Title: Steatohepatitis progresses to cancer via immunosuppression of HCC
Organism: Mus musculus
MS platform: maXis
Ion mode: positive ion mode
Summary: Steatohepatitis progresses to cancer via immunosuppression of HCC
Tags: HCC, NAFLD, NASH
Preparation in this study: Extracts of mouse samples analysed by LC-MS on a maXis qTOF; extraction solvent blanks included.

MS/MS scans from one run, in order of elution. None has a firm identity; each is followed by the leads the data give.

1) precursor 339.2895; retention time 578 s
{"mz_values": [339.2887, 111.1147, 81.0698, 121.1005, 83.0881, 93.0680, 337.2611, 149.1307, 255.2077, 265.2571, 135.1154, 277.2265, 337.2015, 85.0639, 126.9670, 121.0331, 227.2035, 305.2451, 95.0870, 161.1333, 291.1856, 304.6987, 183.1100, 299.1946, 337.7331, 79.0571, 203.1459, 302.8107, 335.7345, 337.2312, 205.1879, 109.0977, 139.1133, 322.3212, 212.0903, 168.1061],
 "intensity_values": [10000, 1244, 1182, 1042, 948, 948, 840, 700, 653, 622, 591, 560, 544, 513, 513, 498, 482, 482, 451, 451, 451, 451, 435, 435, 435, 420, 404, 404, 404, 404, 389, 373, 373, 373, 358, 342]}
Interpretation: Ion formula probably C21H39O3+.

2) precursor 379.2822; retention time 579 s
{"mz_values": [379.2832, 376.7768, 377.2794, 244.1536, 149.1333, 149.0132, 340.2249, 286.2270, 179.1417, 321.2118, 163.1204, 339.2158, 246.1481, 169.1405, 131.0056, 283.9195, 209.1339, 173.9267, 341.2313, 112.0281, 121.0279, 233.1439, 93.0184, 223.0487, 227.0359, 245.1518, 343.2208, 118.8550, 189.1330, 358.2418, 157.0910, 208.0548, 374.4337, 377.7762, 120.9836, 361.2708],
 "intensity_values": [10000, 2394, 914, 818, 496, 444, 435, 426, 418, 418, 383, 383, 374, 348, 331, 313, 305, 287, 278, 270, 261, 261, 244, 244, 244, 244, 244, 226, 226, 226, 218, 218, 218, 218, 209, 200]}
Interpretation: Ion formula probably C21H40NaO4+. Another ion of the same compound would help confirm this.

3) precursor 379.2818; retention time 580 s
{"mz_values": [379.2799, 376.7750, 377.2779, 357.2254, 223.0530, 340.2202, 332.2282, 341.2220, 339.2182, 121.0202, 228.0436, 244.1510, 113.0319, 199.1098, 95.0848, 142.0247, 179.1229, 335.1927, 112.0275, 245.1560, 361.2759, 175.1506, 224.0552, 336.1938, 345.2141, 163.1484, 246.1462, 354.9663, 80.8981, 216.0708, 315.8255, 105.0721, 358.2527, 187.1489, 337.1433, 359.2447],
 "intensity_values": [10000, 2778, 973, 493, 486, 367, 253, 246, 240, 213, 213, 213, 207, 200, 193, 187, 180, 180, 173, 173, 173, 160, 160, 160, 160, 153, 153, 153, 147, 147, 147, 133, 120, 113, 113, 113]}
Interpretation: Ion formula C21H40NaO4+; adduct and structure open. Another ion of the same compound would help confirm this.

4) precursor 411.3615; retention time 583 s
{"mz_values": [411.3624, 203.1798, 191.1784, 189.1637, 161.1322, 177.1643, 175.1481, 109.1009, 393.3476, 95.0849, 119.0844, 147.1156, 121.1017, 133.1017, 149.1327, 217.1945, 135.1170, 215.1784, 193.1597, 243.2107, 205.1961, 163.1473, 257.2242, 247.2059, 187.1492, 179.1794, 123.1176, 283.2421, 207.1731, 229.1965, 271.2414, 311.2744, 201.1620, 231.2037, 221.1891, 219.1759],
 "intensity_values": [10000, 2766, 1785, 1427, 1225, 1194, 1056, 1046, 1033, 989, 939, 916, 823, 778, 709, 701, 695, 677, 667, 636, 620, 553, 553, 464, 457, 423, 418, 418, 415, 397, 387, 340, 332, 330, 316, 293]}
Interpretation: Ion formula C29H47O+; adduct and structure open. This scan alone may not settle the call. (p = 0.95).
Possible structures (probability): CC1(C)CCC2=C(C1)C1CCC3C4(C)CCC(=O)C(C)(C)C4CCC3(C)C1(C)CC2 as [M+H]+ (0.16); 29-Nor-20-oxolupeol, CC(=O)C1CCC2(C)CCC3(C)C(CCC4C5(C)CCC(O)C(C)(C)C5CCC43C)C12 as [M+H-H2O]+ (0.04); CC(C)=CCCC(C)=C1CCC2(C)C1CCC1C3(C)CCC4OC4(C)C3CCC12C as [M+H]+ (0.03); something else (0.77)
Fragment ions: 95.0849 C7H11+; 109.1009 C8H13+; 119.0844 C9H11+; 121.1017 C9H13+; 123.1176 C9H15+; 133.1017 C10H13+; 135.1170 C10H15+; 147.1156 C11H15+; 149.1327 C11H17+; 161.1322 C12H17+; 163.1473 C12H19+; 175.1481 C13H19+; 177.1643 C13H21+; 179.1794 C13H23+; 187.1492 C14H19+; 189.1637 C14H21+; 191.1784 C14H23+; 193.1597 C13H21O+; 201.1620 C15H21+; 203.1798 C15H23+; 205.1961 C15H25+; 207.1731 C14H23O+; 215.1784 C16H23+; 217.1945 C16H25+; 219.1759 C15H23O+; 221.1891 C15H25O+; 229.1965 C17H25+; 243.2107 C18H27+; 247.2059 C17H27O+; 257.2242 C19H29+; 271.2414 C20H31+; 283.2421 C21H31+; 311.2744 C23H35+; 393.3476 C29H45+ (loss of H2O); 411.3624 C29H47O+ (precursor)

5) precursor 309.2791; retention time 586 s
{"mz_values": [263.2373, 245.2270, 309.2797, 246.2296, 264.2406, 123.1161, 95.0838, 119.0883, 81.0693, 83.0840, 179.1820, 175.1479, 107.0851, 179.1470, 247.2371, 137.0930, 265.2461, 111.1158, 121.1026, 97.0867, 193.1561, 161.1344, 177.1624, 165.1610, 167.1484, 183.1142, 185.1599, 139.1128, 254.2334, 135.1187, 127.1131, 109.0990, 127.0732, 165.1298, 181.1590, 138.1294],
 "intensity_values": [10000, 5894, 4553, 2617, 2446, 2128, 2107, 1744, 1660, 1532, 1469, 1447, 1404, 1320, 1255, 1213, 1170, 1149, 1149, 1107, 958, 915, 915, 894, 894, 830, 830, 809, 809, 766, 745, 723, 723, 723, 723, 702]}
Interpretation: Probably FA 18:2 ethyl ester, C20H36O2, as [M+H]+. (p = 0.75).
Fragment ions: 81.0693 C6H9+; 83.0840 C6H11+; 95.0838 C7H11+; 107.0851 C8H11+; 111.1158 C8H15+; 121.1026 C9H13+; 123.1161 C9H15+; 127.1131 C8H15O+; 139.1128 C9H15O+; 177.1624 C13H21+; 181.1590 C12H21O+; 245.2270 C18H29+ (loss of C2H8O2); 263.2373 C18H31O+ (loss of C2H6O); 309.2797 C20H37O2+ (precursor)

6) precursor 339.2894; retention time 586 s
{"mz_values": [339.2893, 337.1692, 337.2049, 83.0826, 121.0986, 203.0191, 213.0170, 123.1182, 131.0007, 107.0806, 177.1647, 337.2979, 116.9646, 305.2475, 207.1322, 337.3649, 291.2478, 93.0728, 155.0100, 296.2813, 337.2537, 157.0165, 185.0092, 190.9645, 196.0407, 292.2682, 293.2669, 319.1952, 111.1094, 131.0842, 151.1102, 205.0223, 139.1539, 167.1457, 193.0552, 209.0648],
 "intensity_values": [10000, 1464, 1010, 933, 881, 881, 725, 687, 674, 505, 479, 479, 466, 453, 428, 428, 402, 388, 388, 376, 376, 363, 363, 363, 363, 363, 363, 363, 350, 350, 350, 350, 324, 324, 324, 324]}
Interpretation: Ion formula probably C21H39O3+. This scan alone may not settle the call.

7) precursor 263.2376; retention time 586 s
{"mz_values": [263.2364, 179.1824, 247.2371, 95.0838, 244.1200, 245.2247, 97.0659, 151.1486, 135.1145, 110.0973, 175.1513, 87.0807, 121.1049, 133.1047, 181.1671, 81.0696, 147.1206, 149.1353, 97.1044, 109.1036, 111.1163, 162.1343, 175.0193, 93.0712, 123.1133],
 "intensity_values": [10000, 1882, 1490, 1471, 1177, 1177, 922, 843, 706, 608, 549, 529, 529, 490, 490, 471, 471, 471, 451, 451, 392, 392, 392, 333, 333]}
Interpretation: Ion formula C18H31O+; adduct and structure open. Possibly formed in the source.

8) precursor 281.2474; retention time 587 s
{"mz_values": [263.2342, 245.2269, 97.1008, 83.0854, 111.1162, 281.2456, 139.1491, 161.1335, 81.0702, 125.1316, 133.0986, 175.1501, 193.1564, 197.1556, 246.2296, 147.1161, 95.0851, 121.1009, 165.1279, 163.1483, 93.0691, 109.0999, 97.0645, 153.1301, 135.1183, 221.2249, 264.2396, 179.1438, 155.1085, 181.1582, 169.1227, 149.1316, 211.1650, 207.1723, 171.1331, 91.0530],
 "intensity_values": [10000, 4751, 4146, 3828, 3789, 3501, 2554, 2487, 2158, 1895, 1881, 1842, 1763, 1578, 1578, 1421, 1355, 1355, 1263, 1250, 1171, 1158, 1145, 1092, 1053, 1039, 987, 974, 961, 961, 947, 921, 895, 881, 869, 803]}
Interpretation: Ion C18H33O2+, likely [M+H]+ of C18H32O2; structure open. Likely class: Fatty Acyls. (p = 0.81).
Fragment ions: 81.0702 C6H9+; 83.0854 C6H11+; 91.0530 C7H7+; 93.0691 C7H9+; 95.0851 C7H11+; 97.0645 C6H9O+; 97.1008 C7H13+; 109.0999 C8H13+; 111.1162 C8H15+; 121.1009 C9H13+; 125.1316 C9H17+; 135.1183 C10H15+; 139.1491 C10H19+; 147.1161 C11H15+; 149.1316 C11H17+; 163.1483 C12H19+; 165.1279 C11H17O+; 169.1227 C10H17O2+; 179.1438 C12H19O+; 181.1582 C12H21O+; 193.1564 C13H21O+ (loss of C5H12O); 207.1723 C14H23O+ (loss of C4H10O); 221.2249 C16H29+ (loss of C2H4O2); 245.2269 C18H29+ (loss of 2 H2O); 263.2342 C18H31O+ (loss of H2O); 281.2456 C18H33O2+ (precursor)
